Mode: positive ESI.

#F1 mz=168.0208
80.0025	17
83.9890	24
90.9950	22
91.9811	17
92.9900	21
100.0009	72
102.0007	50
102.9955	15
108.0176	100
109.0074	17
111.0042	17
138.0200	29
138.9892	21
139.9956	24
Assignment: Reads as magnesium adduct ion (MgC5H8N2OS+). RT 0.6 min.

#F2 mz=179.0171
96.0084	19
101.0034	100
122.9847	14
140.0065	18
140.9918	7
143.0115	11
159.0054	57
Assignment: Ion formula probably C4H12NaO2S2+. A better scan would help confirm this. Much of the strong signal is not assigned to this ion. RT 0.9 min.

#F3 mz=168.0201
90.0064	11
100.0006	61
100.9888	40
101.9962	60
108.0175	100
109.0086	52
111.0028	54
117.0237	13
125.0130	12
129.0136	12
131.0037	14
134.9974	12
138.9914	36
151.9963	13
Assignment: Reads as magnesium adduct ion (MgC5H8N2OS+). RT 0.9 min.

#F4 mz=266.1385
89.0384	37	C7H5+ (loss of C7H15NO4)
102.0897	22	C5H12NO+ (loss of C9H8O3)
113.0580	14	C6H9O2+ (loss of C8H11NO2)
117.0337	19	C8H5O+ (loss of C6H15NO3)
134.0335	13
134.0670	13
145.0282	82	C9H5O2+ (loss of C5H15NO2)
149.0550	29
170.1324	20
170.1518	38
176.1074	12	C11H14NO+ (loss of C3H6O3)
177.0559	100	C10H9O3+ (loss of C4H11NO)
188.1661	15
220.1313	21	C13H18NO2+ (loss of CH2O2)
Assignment: Ion formula probably C14H20NO4+. RT 2.1 min.

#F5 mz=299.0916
108.0210	49
136.0181	16
153.0680	16
154.0295	12
210.0677	29
238.0629	100
239.0656	14
254.0577	10
255.0665	19	C15H11O4+ (loss of C2H4O)
266.0575	62
267.0649	9	C16H11O4+ (loss of CH4O)
283.0575	10	C16H11O5+ (loss of CH4)
284.0681	54
299.0914	92	precursor
Assignment: [M+H]+ of C17H14O5; a weak lead is 5-hydroxy-6,7-dimethoxyflavone, COc1cc2oc(-c3ccccc3)cc(=O)c2c(O)c1OC or something close to it. Likely class: Flavonoids. RT 2.9 min.
Chance of each structure for C17H14O5 [M+H]+: 5-hydroxy-6,7-dimethoxyflavone, COc1cc2oc(-c3ccccc3)cc(=O)c2c(O)c1OC: 0.32 | something else: 0.68

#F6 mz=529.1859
123.0440	53	C7H7O2+
124.0466	4
148.0527	6
149.0596	15	C9H9O2+
150.0608	4
161.0591	18
271.0968	100
272.0996	13
Assignment: Ion formula probably C29H30NaO8+. This ion alone may not settle the call. RT 2.9 min.

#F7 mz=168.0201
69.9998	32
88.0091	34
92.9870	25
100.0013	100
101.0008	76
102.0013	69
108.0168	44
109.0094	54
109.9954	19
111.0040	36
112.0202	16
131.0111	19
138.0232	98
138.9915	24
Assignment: Reads as magnesium adduct ion (MgC5H8N2OS+). RT 2.9 min.

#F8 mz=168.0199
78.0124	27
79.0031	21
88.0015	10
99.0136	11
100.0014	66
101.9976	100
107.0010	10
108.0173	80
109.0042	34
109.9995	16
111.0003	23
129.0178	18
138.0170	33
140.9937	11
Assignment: Reads as calcium adduct ion (CaC5H8N2O2+). RT 3.2 min.

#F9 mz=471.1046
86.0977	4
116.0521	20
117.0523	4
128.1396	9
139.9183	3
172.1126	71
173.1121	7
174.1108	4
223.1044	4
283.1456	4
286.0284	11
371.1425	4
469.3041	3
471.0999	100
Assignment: Reads as aluminium adduct ion (AlC17H25O12Na+). RT 5.8 min.

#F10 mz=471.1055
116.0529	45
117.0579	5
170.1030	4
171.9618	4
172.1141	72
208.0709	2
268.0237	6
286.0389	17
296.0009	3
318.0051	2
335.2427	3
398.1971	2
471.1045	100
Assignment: Reads as aluminium adduct ion (AlC17H25O12Na+). RT 6.0 min.

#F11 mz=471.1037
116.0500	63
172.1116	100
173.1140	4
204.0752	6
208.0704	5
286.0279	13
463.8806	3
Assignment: Reads as aluminium adduct ion (AlC17H25O12Na+). RT 7.3 min.

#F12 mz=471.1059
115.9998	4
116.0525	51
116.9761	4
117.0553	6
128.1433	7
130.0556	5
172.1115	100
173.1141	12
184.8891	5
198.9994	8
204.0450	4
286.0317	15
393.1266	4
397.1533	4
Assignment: Reads as aluminium adduct ion (AlC17H25O12Na+). RT 7.5 min.

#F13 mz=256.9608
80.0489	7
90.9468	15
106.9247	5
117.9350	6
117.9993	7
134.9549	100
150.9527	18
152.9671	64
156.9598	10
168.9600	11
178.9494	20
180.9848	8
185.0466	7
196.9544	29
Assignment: Likely inorganic or metal-containing ion. RT 8.0 min.

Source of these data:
MS platform: Maxis II HD Bruker q-TOF
Preparation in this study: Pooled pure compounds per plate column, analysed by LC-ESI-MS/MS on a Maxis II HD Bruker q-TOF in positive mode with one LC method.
Material: 1-methoxy-3-methyl-9H-carbazole
Run type: standard
Dataset: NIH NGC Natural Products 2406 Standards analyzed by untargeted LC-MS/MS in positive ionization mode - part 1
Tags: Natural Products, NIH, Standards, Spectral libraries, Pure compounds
